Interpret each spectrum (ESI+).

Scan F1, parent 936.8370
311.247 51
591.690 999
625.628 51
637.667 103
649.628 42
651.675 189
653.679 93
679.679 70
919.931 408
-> Ion formula probably C61H110NO5+. This scan alone may not settle the call. Retention time: 4323 s.

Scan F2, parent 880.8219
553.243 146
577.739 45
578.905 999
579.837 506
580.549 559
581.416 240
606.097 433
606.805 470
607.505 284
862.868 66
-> Ion formula probably C55H108NO6+. The selected precursor is its M+2 isotope peak. Retention time: 4311 s.

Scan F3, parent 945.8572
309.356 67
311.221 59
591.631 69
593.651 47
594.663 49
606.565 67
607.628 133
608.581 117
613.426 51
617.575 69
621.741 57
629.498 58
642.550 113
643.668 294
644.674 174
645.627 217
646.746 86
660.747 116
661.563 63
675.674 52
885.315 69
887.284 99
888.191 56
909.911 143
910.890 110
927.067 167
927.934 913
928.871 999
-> Ion formula probably C59H113N2O6+. This ion alone may not settle the call. Retention time: 4315 s.

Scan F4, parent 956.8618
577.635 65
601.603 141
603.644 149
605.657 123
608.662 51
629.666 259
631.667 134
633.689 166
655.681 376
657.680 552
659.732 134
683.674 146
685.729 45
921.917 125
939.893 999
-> Ion formula probably C61H114NO6+. Retention time: 4327 s.

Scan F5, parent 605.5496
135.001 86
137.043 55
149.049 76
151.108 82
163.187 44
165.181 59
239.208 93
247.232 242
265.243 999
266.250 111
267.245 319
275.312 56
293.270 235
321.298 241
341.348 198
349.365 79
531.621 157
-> Composition C39H73O4+; not identified further. This scan alone may not settle the call. Retention time: 4313 s.

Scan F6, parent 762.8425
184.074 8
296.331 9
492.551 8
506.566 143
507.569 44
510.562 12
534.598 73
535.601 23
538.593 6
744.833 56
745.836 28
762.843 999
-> [M]+ of C52H108NO; a weak lead is hexadecyl-hydroxy-dioctadecylazanium, CCCCCCCCCCCCCCCCCC[N+](O)(CCCCCCCCCCCCCCCC)CCCCCCCCCCCCCCCCCC or something close to it. Retention time: 4318 s.
Annotated peaks: 296.331 = C20H42N+ | 492.551 = C34H70N+ | 506.566 = C35H72N+ | 510.562 = C34H72NO+ | 534.598 = C37H76N+ | 538.593 = C36H76NO+ | 744.833 = C52H106N+ (loss of H2O) | 762.843 = C52H108NO+ precursor
Ranked candidates for C52H108NO [M]+: hexadecyl-hydroxy-dioctadecylazanium, CCCCCCCCCCCCCCCCCC[N+](O)(CCCCCCCCCCCCCCCC)CCCCCCCCCCCCCCCCCC: 69% | other: 31%

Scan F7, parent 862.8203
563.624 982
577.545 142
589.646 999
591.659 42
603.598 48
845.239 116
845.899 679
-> Ion formula probably C55H108NO5+. This scan alone may not settle the call. Retention time: 4339 s.

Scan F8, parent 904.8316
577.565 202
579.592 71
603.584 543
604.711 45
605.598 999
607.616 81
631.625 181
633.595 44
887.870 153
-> Composition C57H110NO6+; not identified further. This scan alone may not settle the call. Retention time: 4337 s.

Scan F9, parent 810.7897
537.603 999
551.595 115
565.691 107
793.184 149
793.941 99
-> Ion formula probably C51H104NO5+. This scan alone may not settle the call. Retention time: 4340 s.

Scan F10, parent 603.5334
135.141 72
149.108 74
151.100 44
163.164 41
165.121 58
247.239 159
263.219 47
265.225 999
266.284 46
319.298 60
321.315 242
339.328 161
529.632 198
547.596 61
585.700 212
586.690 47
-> Ion formula probably C39H71O4+. Retention time: 4336 s.

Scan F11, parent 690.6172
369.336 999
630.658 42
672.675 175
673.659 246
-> Ion formula probably C47H80NO2+. This scan alone may not settle the call. Retention time: 4324 s.

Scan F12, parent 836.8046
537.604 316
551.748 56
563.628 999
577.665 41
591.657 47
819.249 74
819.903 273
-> Ion formula probably C53H106NO5+. Some main peaks are unassigned, so the spectrum may be mixed. Retention time: 4339 s.

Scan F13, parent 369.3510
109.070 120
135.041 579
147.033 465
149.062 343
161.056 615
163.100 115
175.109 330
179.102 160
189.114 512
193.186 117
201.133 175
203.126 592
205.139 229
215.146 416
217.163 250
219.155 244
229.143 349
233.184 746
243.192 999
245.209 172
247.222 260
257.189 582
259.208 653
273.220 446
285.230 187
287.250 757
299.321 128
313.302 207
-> Composition C27H45+; not identified further. This scan alone may not settle the call. Some main peaks are unassigned, so the spectrum may be mixed. Retention time: 4324 s.

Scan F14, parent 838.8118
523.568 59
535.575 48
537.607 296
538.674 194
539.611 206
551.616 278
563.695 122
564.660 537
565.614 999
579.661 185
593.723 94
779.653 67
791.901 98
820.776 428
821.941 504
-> Ion formula probably C53H106NO5+. The selected precursor is its M+2 isotope peak. Retention time: 4341 s.

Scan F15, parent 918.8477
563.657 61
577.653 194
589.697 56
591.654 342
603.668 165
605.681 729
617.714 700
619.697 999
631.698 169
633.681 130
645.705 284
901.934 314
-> Ion formula probably C58H112NO6+. Class: Glycerolipids. Retention time: 4335 s.

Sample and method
Source: Homo sapiens
Acquired on: LTQ Orbitrap Velos
Preparation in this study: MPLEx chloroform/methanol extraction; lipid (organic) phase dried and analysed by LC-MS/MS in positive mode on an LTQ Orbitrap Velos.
Material: Calu-3 2B4 cells
Method: lipidomics, positive mode
Treatment: MERS-CoV expressing RFP infection
Time: 18 hours
Title: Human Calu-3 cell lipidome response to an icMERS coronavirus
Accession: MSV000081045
